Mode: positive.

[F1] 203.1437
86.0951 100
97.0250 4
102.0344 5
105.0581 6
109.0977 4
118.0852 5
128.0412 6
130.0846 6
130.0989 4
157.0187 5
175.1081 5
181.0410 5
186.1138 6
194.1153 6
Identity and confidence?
No formula scored well. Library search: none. Elutes at 34 s.

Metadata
Organism or sample type: Homo sapiens
Instrument: maXis
Study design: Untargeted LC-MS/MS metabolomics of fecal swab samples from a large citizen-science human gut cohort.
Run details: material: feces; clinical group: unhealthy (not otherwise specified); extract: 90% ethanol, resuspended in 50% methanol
Data set: AmericanGut3K dataset
Accession: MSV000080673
